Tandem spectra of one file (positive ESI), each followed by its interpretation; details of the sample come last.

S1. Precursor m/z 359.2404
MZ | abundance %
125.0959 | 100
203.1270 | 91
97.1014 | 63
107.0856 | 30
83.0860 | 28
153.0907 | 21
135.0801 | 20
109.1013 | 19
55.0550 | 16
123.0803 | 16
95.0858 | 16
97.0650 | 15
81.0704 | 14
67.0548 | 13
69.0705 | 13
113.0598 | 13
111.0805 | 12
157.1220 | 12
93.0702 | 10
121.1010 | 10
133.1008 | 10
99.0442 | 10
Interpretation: Low-mass fragments fit 97.1014 C7H13+, 95.0858 C7H11+, 93.0702 C7H9+, 83.0860 C6H11+, 81.0704 C6H9+, 69.0705 C5H9+, 67.0548 C5H7+, 55.0550 C4H7+. No confident formula. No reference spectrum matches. Eluted at 12.0 min.

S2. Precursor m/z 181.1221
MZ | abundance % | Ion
123.0810 | 100 | 
116.9725 | 44 | 
181.1227 | 42 | C11H17O2+ (precursor)
121.1018 | 28 | 
139.9883 | 23 | 
135.1172 | 14 | 
163.1122 | 13 | C11H15O+ (loss of H2O)
107.0862 | 11 | C8H11+ (loss of C3H6O2)
139.0758 | 11 | C8H11O2+ (loss of C3H6)
95.0864 | 9 | C7H11+ (loss of C4H6O2)
93.0707 | 8 | C7H9+ (loss of C4H8O2)
148.9622 | 7 | 
124.0843 | 7 | 
135.0811 | 6 | C9H11O+ (loss of C2H6O)
123.1173 | 5 | 
162.1278 | 5 | 
145.1016 | 5 | C11H13+ (loss of 2 H2O)
139.1121 | 5 | C9H15O+ (loss of C2H2O)
125.0603 | 4 | C7H9O2+ (loss of C4H8)
83.0500 | 4 | C5H7O+ (loss of C6H10O)
97.0655 | 4 | C6H9O+ (loss of C5H8O)
81.0710 | 4 | C6H9+
Interpretation: Likely formula C11H16O2 ([M+H]+, ion C11H17O2+). Eluted at 12.4 min.
Structure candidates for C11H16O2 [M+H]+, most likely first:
Dihydroactinidiolide, CC1(C)CCCC2(C)OC(=O)C=C12, p=0.19
other, p=0.81

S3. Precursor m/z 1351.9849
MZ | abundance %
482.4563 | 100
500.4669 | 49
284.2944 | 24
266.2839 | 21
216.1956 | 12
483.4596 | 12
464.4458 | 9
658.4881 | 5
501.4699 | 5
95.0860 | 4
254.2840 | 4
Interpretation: Ion formula probably C72H139N2O20+. This ion alone may not settle the call. Eluted at 11.8 min.

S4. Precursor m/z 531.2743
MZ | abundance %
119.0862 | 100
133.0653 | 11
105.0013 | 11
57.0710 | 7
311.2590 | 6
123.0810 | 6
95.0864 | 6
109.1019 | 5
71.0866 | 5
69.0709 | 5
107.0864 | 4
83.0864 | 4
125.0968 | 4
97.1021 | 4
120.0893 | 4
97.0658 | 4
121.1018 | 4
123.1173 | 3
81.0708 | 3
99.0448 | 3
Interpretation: Low-mass fragments fit 119.0862 C9H11+, 109.1019 C8H13+, 95.0864 C7H11+, 71.0866 C5H11+, 69.0709 C5H9+. No confident formula. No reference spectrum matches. Eluted at 13.8 min.

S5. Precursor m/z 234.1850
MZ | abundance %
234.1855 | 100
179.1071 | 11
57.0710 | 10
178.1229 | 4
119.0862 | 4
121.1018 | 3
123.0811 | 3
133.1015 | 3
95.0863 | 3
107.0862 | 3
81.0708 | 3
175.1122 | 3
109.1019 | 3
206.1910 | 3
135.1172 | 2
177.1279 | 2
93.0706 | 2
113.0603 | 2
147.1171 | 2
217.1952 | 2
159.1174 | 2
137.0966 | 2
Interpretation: Neutral losses: CO to 206.1910, C4H8 to 178.1229, C3H9N to 175.1122. Low-mass fragments fit 159.1174 C12H15+, 119.0862 C9H11+, 109.1019 C8H13+, 107.0862 C8H11+, 95.0863 C7H11+, 93.0706 C7H9+, 81.0708 C6H9+. No confident formula. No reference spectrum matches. Eluted at 11.7 min.

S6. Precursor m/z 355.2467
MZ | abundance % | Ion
291.1953 | 100 | 
263.2006 | 37 | 
323.2215 | 35 | 
95.0861 | 30 | C7H11+
109.1016 | 30 | C8H13+
181.1223 | 21 | 
123.0808 | 20 | 
81.0707 | 17 | C6H9+
113.0965 | 16 | C7H13O+
121.1014 | 16 | 
69.0707 | 15 | C5H9+
85.1019 | 14 | C6H13+
97.0654 | 14 | C6H9O+
83.0862 | 13 | C6H11+
137.0962 | 13 | 
292.1989 | 13 | 
107.0861 | 12 | C8H11+
155.1067 | 12 | 
123.1171 | 11 | 
109.0652 | 11 | C7H9O+
57.0708 | 11 | C4H9+
179.1071 | 10 | C11H15O2+
Interpretation: Likely formula C20H34O5 ([M+H]+, ion C20H35O5+). Eluted at 12.2 min.

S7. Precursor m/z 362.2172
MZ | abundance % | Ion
99.0450 | 100 | C5H7O2+
97.0657 | 97 | C6H9O+
123.0812 | 81 | 
57.0710 | 81 | C4H9+
71.0866 | 77 | C5H11+
113.0605 | 65 | C6H9O2+
109.1019 | 64 | C8H13+
95.0864 | 62 | C7H11+
109.0655 | 50 | C7H9O+
59.0503 | 47 | C3H7O+
81.0710 | 47 | C6H9+
123.1175 | 47 | 
69.0709 | 45 | C5H9+
121.1018 | 45 | 
107.0864 | 43 | C8H11+
111.0814 | 40 | C7H11O+
99.0813 | 39 | C6H11O+
125.0970 | 37 | 
101.0604 | 37 | C5H9O2+
89.0606 | 36 | C4H9O2+
83.0865 | 34 | C6H11+
115.0760 | 33 | C6H11O2+
Interpretation: Likely formula C17H28O7 ([M+NH4]+, ion C17H32NO7+). Eluted at 14.4 min.

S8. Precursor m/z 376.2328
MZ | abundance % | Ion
97.0656 | 100 | C6H9O+
99.0450 | 91 | C5H7O2+
123.0811 | 89 | 
113.0604 | 78 | C6H9O2+
109.1020 | 69 | C8H13+
95.0864 | 63 | C7H11+
115.0762 | 55 | C6H11O2+
101.0605 | 45 | C5H9O2+
107.0863 | 42 | C8H11+
109.0658 | 41 | C7H9O+
111.0813 | 41 | C7H11O+
121.1019 | 40 | 
69.0710 | 38 | C5H9+
123.1176 | 36 | 
137.0967 | 35 | 
89.0607 | 35 | C4H9O2+
111.0447 | 33 | C6H7O2+
99.0813 | 32 | C6H11O+
83.0865 | 32 | C6H11+
81.0709 | 30 | C6H9+
157.0868 | 30 | C8H13O3+
125.0605 | 29 | C7H9O2+
Interpretation: Ion formula probably C18H34NO7+. Eluted at 13.9 min.

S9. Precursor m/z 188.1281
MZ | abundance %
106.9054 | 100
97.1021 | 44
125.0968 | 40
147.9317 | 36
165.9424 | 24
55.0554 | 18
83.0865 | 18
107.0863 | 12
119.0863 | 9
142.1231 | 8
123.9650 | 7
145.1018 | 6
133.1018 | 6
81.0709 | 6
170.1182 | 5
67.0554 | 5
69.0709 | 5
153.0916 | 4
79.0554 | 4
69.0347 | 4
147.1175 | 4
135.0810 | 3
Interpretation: Likely formula C9H14O3 ([M+NH4]+, ion C9H18NO3+). Much of the strong signal is not assigned to this ion. Eluted at 14.0 min.

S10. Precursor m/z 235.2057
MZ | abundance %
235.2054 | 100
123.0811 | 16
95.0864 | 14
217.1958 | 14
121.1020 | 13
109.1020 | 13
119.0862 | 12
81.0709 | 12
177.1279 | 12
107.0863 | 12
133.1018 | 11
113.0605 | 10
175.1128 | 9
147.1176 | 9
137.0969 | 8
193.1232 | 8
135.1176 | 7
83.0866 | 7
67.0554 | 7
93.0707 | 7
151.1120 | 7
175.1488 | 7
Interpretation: Neutral losses: H2O to 217.1958. Tentative formulas, best first: C16H27O+ (72% of fragment height). If C16H27O+: assigned ions: 217.1958 C16H25+, 177.1279 C12H17O+, 175.1488 C13H19+, 151.1120 C10H15O+, 147.1176 C11H15+, 119.0862 C9H11+, 109.1020 C8H13+, 107.0863 C8H11+, 95.0864 C7H11+, 93.0707 C7H9+, 83.0866 C6H11+, 81.0709 C6H9+, 67.0554 C5H7+. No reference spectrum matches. Eluted at 13.0 min.

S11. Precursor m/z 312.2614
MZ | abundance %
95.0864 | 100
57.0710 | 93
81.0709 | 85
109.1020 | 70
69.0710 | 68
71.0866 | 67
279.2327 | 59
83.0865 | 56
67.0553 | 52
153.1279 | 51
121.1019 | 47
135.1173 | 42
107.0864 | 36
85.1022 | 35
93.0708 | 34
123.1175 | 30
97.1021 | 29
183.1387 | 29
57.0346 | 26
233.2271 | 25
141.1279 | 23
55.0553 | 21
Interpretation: Composition C19H35O3+; not identified further. What was isolated is the M+1 isotope of that ion. Eluted at 13.7 min.

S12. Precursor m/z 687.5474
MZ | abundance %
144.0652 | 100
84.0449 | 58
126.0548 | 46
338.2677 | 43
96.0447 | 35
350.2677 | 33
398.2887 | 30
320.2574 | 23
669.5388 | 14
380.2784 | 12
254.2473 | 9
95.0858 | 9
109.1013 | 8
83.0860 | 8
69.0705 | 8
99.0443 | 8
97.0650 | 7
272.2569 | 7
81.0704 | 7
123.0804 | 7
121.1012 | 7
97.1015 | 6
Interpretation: Low-mass fragments fit 109.1013 C8H13+, 97.1015 C7H13+, 96.0447 C5H6NO+, 95.0858 C7H11+, 84.0449 C4H6NO+, 83.0860 C6H11+, 81.0704 C6H9+, 69.0705 C5H9+. No confident formula. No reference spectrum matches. Eluted at 11.9 min.

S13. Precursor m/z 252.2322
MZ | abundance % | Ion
252.2330 | 100 | C16H30NO+ (precursor)
138.1283 | 87 | C9H16N+
121.1019 | 35 | 
123.0812 | 29 | 
109.1021 | 21 | C8H13+
107.0864 | 18 | C8H11+
95.0865 | 17 | C7H11+
114.1285 | 16 | C7H16N+
113.0605 | 16 | 
193.1231 | 15 | 
137.0968 | 14 | 
119.0865 | 13 | C9H11+
69.0710 | 13 | C5H9+
125.0604 | 12 | 
125.0967 | 12 | 
97.0657 | 11 | C6H9O+
111.0813 | 11 | C7H11O+
109.0656 | 11 | C7H9O+
135.0809 | 10 | C9H11O+
149.0967 | 10 | 
175.1125 | 10 | 
195.1023 | 10 | 
Interpretation: Likely formula C16H29NO ([M+H]+, ion C16H30NO+). Eluted at 13.5 min.

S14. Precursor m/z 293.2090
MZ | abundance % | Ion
123.0804 | 100 | 
95.0859 | 96 | C7H11+
81.0705 | 84 | C6H9+
109.1013 | 83 | C8H13+
121.1012 | 64 | 
111.0443 | 63 | C6H7O2+
67.0550 | 60 | C5H7+
107.0858 | 53 | C8H11+
69.0706 | 53 | C5H9+
93.0703 | 49 | C7H9+
123.1169 | 45 | 
79.0549 | 43 | C6H7+
57.0707 | 38 | C4H9+
135.1165 | 38 | 
119.0855 | 37 | C9H11+
83.0861 | 37 | C6H11+
247.2051 | 36 | 
137.0957 | 36 | 
222.1482 | 36 | 
99.0808 | 35 | C6H11O+
149.1323 | 33 | 
135.0802 | 33 | 
Interpretation: Ion formula probably C18H29O3+. Eluted at 12.0 min.

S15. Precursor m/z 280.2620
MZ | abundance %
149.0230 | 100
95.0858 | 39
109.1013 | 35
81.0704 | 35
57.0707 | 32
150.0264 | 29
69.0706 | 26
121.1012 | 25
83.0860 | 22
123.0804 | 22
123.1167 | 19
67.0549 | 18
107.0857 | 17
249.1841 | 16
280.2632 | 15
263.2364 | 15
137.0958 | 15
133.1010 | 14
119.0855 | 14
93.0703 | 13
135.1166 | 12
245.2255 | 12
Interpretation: Neutral losses: NH3 to 263.2364, H2O + NH3 to 245.2255. Low-mass fragments fit 109.1013 C8H13+, 107.0857 C8H11+, 95.0858 C7H11+, 93.0703 C7H9+, 69.0706 C5H9+, 67.0549 C5H7+, 57.0707 C4H9+. No confident formula. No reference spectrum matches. Eluted at 12.0 min.

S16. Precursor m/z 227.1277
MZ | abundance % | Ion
123.0811 | 100 | 
95.0864 | 59 | C7H11+
121.1018 | 50 | 
109.0656 | 40 | C7H9O+
117.9805 | 39 | 
107.0862 | 38 | C8H11+
119.9759 | 37 | 
81.0708 | 37 | C6H9+
109.1019 | 33 | C8H13+
163.9655 | 32 | 
161.9702 | 29 | 
149.0967 | 26 | C10H13O+ (loss of C2H6O3)
116.9523 | 25 | 
167.1072 | 24 | C10H15O2+ (loss of C2H4O2)
93.0708 | 24 | C7H9+
97.0656 | 24 | C6H9O+
132.9674 | 23 | 
83.0865 | 23 | C6H11+
113.0605 | 22 | C6H9O2+
169.0865 | 22 | C9H13O3+ (loss of C3H6O)
114.9572 | 21 | 
69.0710 | 21 | C5H9+
Interpretation: Likely formula C12H18O4 ([M+H]+, ion C12H19O4+). Eluted at 14.0 min.

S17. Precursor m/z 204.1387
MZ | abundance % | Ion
163.1125 | 100 | C11H15O+ (loss of C2H3N)
204.1393 | 82 | C13H18NO+ (precursor)
163.9850 | 63 | 
121.0657 | 28 | C8H9O+ (loss of C5H9N)
161.9880 | 20 | 
113.9646 | 19 | 
131.9750 | 14 | 
164.1160 | 9 | 
162.9916 | 6 | 
154.9911 | 4 | 
189.1156 | 4 | 
Interpretation: Ion formula probably C13H18NO+. Eluted at 11.3 min.

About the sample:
Source given for the study: environmental samples
Run details: material: algae extract; extract: PPL solid-phase extraction; method: laboratory 12
Title: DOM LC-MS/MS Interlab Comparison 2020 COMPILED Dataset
